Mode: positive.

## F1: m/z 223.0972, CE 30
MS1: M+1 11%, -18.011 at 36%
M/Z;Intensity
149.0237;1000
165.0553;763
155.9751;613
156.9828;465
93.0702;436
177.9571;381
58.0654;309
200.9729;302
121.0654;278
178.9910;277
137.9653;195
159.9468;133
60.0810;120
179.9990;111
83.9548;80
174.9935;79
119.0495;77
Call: C12H15O4+; most likely C12H14O4 as [M+H]+. No structure assigned. Some main peaks are unassigned, so the spectrum may be mixed. tR 5.3 min.

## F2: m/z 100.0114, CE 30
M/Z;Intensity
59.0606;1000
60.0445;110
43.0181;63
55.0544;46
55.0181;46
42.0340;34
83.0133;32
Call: No formula scored well. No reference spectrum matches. tR 5.3 min.

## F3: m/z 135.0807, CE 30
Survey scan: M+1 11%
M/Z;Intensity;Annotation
107.0495;1000;C7H7O+ (C2H4 lost)
135.0811;221;C9H11O+ precursor
91.0544;103;C7H7+ (C2H4O lost)
52.9377;64;
Call: C9H11O+; most likely C9H10O as [M+H]+. No structure assigned. tR 5.4 min.
Ranked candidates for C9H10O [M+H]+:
18% Chavicol, C=CCc1ccc(O)cc1
4% Chromane, c1ccc2c(c1)CCCO2
78% other

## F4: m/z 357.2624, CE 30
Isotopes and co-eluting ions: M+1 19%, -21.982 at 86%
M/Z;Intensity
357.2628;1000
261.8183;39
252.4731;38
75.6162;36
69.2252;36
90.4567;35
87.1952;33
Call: Best ion formula, uncertain: C18H38NaO5+. This ion alone may not settle the call. tR 5.6 min.

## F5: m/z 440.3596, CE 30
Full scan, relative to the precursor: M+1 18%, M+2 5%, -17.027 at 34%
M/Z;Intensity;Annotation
89.0599;1000;C4H9O2+
133.0863;404;C6H13O3+
97.1017;286;C7H13+
69.0703;267;C5H9+
111.1171;154;C8H15+
78.0686;127;
Call: C22H50NO7+; most likely C22H46O7 as [M+NH4]+. No structure assigned. tR 5.6 min.
Ranked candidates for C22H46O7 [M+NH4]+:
21% OCCCCCCCCCCCCOCCOCCOCCOCCOCCO
5% CCCCCCCCCCC(O)COCCOCCOCCOCCOCCO
74% other

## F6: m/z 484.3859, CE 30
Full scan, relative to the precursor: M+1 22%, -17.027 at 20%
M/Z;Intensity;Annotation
89.0601;1000;C4H9O2+
133.0867;480;C6H13O3+
452.9348;339;
285.9218;284;
97.1017;263;C7H13+
69.0703;179;C5H9+
83.0859;175;C6H11+
111.1172;172;C8H15+
283.9232;142;
384.3465;128;
82.9479;110;
366.3999;106;
151.8732;103;
149.1875;101;
Call: C24H54NO8+; most likely C24H50O8 as [M+NH4]+. No structure assigned. tR 5.6 min.
Ranked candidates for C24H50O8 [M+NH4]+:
30% CCCCCCCCCCOCCOCCOCCOCCOCCOCCOCCO
70% other

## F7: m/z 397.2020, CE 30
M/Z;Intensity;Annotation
119.0859;1000;C9H11+
184.0741;229;C9H12O4+•
147.1175;182;C11H15+
161.1335;153;C12H17+
95.0858;139;C7H11+
264.2700;131;
81.0701;119;C6H9+
135.1177;105;C10H15+
57.0701;91;C4H9+
109.1018;88;C8H13+
149.1326;72;C11H17+
85.1018;64;C6H13+
97.1016;61;C7H13+
120.0896;56;
133.1015;56;C10H13+
69.0702;55;C5H9+
229.1959;55;C17H25+ (C7H4O5 lost)
71.0857;49;C5H11+
83.0857;47;C6H11+
123.1171;45;C9H15+
175.1480;44;C13H19+
376.2962;40;
Call: Ion formula C24H29O5+; adduct and structure open. This scan alone may not settle the call. The spectrum may be mixed. tR 5.9 min.
Ranked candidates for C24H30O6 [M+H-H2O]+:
17% Dimethyldibenzylidene sorbitol, Cc1ccc(C2OC3COC(c4ccc(C)c(C)c4)OC3C(C(O)CO)O2)cc1C
6% Cc1ccc(C)c(C2OC3COC(c4cc(C)ccc4C)OC3C(C(O)CO)O2)c1
77% other

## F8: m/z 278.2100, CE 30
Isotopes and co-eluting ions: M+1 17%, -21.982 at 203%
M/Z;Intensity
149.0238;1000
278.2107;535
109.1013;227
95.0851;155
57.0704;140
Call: Ion formula C15H29NNaO2+; adduct and structure open. This ion alone may not settle the call. tR 5.9 min.

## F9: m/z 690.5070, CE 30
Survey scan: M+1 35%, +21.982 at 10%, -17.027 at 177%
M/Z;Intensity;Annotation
575.5031;1000;
95.0859;522;C7H11+
164.0934;521;
81.0701;482;C6H9+
109.1018;376;C8H13+
549.4901;360;C35H65O4+ (C2H8NO4P lost)
576.5099;265;
83.0858;263;C6H11+
97.1015;262;C7H13+
155.0108;203;C3H8O5P+
85.1016;186;C6H13+
121.1017;181;C9H13+
123.1180;178;C9H15+
574.4883;149;
93.0705;149;C7H9+
184.0743;142;C5H15NO4P+
263.2391;117;
149.1326;116;C11H17+
668.1918;111;
204.0020;98;
163.1491;94;C12H19+
Call: Ion formula C37H73NO8P+; adduct and structure open. Class: Glycerophospholipids. tR 6.0 min.

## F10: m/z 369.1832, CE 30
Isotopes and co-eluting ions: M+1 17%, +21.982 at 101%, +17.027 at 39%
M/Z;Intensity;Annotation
83.0493;1000;C5H7O+
313.1211;470;C15H22O5P+ (C4H8 lost)
257.0577;224;C11H14O5P+ (C8H16 lost)
175.0165;114;C6H8O4P+ (C13H22O lost)
57.0701;87;C4H9+
55.0545;80;C4H7+
314.1247;78;
227.0465;58;C10H12O4P+ (C9H18O lost)
84.0528;40;
324.3261;40;
83.0857;34;
Call: Best ion formula, uncertain: C19H30O5P+. tR 6.3 min.
Ranked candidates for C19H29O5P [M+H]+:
14% CC(C)(C)c1ccc(OP2(=O)OCC3(COC3)CO2)c(C(C)(C)C)c1 (in silico)
86% other

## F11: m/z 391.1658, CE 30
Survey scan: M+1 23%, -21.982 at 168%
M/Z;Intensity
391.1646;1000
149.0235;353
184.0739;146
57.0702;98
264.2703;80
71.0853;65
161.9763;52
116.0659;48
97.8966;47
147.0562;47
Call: Low-mass fragments fit 149.0235 C8H5O3+, 71.0853 C5H11+, 57.0702 C4H9+. Possible markers: 149.0235 (phthalate). No formula scored well. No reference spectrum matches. tR 6.3 min.

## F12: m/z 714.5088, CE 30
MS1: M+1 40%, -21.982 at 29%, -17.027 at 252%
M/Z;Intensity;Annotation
599.5049;1000;
81.0701;606;C6H9+
95.0858;575;C7H11+
459.1897;424;
109.1014;330;C8H13+
263.2383;271;C18H31O+
600.5081;270;
123.1172;231;C9H15+
437.2059;204;
93.0701;199;C7H9+
121.1015;198;C9H13+
83.0857;175;C6H11+
337.2750;166;C21H37O3+
135.1169;162;C10H15+
107.0859;144;C8H11+
97.1015;137;C7H13+
137.1327;129;C10H17+
155.0110;127;C3H8O5P+
89.0598;123;
304.2654;122;C20H34NO+
133.1016;115;C10H13+
149.1328;112;C11H17+
Call: Best ion formula, uncertain: C39H73NO8P+. Class: Glycerophospholipids. tR 6.3 min.

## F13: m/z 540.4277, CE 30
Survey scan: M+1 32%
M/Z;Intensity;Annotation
340.3223;1000;C21H42NO2+
341.3254;502;
123.1172;352;C9H15+
283.2642;302;C18H35O2+
102.0917;131;C5H12NO+
284.2668;109;
81.0701;82;C6H9+
124.1205;58;
366.3377;48;C23H44NO2+ (C8H14O4 lost)
540.4282;45;C31H58NO6+ precursor
62.0603;34;
342.3291;32;
367.3414;31;
Call: C31H58NO6+; most likely C31H57NO6 as [M+H]+. No structure assigned. Class: Fatty Acyls. tR 6.3 min.
Ranked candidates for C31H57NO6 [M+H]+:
23% CCCCCCCCCCCCCCCC(=O)OCCN1C(C)(C)CC(OC(=O)CCC(=O)O)CC1(C)C (in silico)
77% other

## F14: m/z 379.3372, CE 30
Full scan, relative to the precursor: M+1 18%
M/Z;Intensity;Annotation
69.0701;1000;C5H9+
83.0857;287;C6H11+
57.0700;231;C4H9+
379.3358;180;C28H43+ precursor
159.1176;179;C12H15+
145.1019;174;C11H13+
95.0856;161;C7H11+
81.0699;128;C6H9+
107.0856;116;C8H11+
109.1016;107;C8H13+
253.1949;98;
147.1174;83;C11H15+
125.1329;79;C9H17+
123.1174;78;C9H15+
173.1334;77;C13H17+
121.1016;70;C9H13+
161.1331;65;C12H17+
133.1016;63;C10H13+
184.0744;61;
199.1496;59;C15H19+ (C13H24 lost)
89.0599;52;
119.0860;52;C9H11+
Call: Best ion formula, uncertain: C28H43+. Class: Steroids and steroid derivatives. tR 6.4 min.

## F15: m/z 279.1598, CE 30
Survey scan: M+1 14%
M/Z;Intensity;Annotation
149.0235;1000;C8H5O3+ (C8H18O lost)
95.0858;213;C7H11+ (C9H12O4 lost)
57.0700;152;C4H9+
201.0488;138;
81.0704;136;C6H9+ (C10H14O4 lost)
219.0577;100;
67.0545;94;C5H7+
95.9670;88;
229.8017;74;
Call: [M+H]+ of C16H22O4; probably Dibutyl phthalate, CCCCOC(=O)c1ccccc1C(=O)OCCCC or a near isomer. Class: Benzene and substituted derivatives. tR 6.4 min.
Ranked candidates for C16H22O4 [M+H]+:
79% Dibutyl phthalate, CCCCOC(=O)c1ccccc1C(=O)OCCCC
6% Diisobutyl phthalate, CC(C)COC(=O)c1ccccc1C(=O)OCC(C)C
15% other

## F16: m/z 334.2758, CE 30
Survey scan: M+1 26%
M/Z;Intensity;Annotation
165.1279;1000;C11H17O+ (C10H19NO lost)
72.0446;356;C3H6NO+
182.1547;238;C11H20NO+ (C10H16O lost)
236.2014;231;C15H26NO+ (C6H10O lost)
289.2177;168;C19H29O2+ (C2H7N lost)
114.0918;153;C6H12NO+
71.0859;150;C5H11+
95.0858;140;C7H11+
173.1337;119;C13H17+ (C8H19NO2 lost)
128.1072;111;C7H14NO+
191.1438;111;C13H19O+ (C8H17NO lost)
107.0860;104;C8H11+
133.1014;84;C10H13+
99.0808;82;C6H11O+
93.0700;80;C7H9+
220.1710;78;C14H22NO+ (C7H14O lost)
109.1018;70;C8H13+
149.1325;63;C11H17+ (C10H19NO2 lost)
81.0703;60;C6H9+
69.0702;59;C5H9+
142.1228;59;C8H16NO+ (C13H20O lost)
180.1387;58;C11H18NO+ (C10H18O lost)
Call: Best ion formula, uncertain: C21H36NO2+. tR 6.4 min.

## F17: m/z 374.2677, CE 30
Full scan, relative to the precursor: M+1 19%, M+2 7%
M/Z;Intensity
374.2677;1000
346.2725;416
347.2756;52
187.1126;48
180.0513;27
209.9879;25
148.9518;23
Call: Precursor loses CO to 346.2725. Candidate ion formulas, none certain: C21H35F3NO+ (score 0.09, explains 55%). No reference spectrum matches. tR 6.4 min.

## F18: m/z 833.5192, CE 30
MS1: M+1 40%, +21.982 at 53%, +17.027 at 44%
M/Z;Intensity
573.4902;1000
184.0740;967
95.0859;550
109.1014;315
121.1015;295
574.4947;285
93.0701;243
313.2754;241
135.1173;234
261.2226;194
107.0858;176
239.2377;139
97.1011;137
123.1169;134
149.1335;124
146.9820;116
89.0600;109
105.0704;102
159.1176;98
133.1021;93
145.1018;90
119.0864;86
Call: Low-mass fragments fit 159.1176 C12H15+, 145.1018 C11H13+, 135.1173 C10H15+, 133.1021 C10H13+, 123.1169 C9H15+, 121.1015 C9H13+, 109.1014 C8H13+, 107.0858 C8H11+, 105.0704 C8H9+, 97.1011 C7H13+, 95.0859 C7H11+, 93.0701 C7H9+, 89.0600 C4H9O2+. No formula scored well. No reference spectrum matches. tR 6.4 min.

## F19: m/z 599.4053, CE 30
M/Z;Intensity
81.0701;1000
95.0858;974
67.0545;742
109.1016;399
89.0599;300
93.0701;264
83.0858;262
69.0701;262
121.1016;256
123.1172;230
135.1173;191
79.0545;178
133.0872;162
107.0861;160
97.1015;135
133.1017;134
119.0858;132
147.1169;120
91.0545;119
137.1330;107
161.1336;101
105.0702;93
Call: Reads as multiply charged ion. This ion alone may not settle the call. The spectrum may be mixed. tR 6.5 min.

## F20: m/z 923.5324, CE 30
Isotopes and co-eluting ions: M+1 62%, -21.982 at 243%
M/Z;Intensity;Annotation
551.2072;1000;
645.2343;642;C35H34N4NaO7+
595.1974;383;C34H28N4NaO5+
627.2235;250;C35H32N4NaO6+
569.2182;238;C33H30N4NaO4+
552.2105;231;
601.2446;225;C34H34N4NaO5+
646.2375;184;
596.2004;81;
628.2261;62;
602.2467;56;
613.2069;54;C34H30N4NaO6+
570.2203;52;
585.2128;51;C33H30N4NaO5+
525.2284;47;
586.2210;38;
583.2347;32;
Call: Best ion formula, uncertain: C55H72N4NaO7+. tR 6.5 min.

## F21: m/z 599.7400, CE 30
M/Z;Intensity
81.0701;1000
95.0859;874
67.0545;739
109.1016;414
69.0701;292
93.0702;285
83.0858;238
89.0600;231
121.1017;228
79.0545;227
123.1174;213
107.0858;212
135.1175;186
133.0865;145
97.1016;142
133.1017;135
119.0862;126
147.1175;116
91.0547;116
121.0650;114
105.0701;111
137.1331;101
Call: Low-mass fragments fit 147.1175 C11H15+, 137.1331 C10H17+, 135.1175 C10H15+, 133.1017 C10H13+, 133.0865 C6H13O3+, 123.1174 C9H15+, 121.1017 C9H13+, 121.0650 C8H9O+, 119.0862 C9H11+, 109.1016 C8H13+, 107.0858 C8H11+, 105.0701 C8H9+, 97.1016 C7H13+, 95.0859 C7H11+, 93.0702 C7H9+, 91.0547 C7H7+, 89.0600 C4H9O2+, 83.0858 C6H11+, 81.0701 C6H9+, 79.0545 C6H7+, 69.0701 C5H9+, 67.0545 C5H7+. Possible markers: 89.0600 (polyethylene glycol unit). No formula scored well. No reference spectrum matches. The spectrum may be mixed. tR 6.5 min.

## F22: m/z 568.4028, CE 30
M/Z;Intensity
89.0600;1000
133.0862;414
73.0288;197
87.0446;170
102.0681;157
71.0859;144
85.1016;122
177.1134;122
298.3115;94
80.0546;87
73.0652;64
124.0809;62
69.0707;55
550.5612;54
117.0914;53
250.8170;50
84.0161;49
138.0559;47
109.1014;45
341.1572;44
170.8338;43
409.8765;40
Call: Reads as multiply charged ion. This ion alone may not settle the call. The spectrum may be mixed. tR 6.5 min.

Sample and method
Organism: Acinetobacter johnsonii
MS platform: Thermo Orbitrap Exploris 120
Study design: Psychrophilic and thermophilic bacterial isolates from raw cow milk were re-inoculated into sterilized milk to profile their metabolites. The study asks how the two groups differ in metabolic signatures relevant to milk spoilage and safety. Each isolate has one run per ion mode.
Group: psychrophile
Material: sterilized milk culture
Treatment: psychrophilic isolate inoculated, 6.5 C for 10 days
Method: positive ion mode
Strain: isolate F22
Study: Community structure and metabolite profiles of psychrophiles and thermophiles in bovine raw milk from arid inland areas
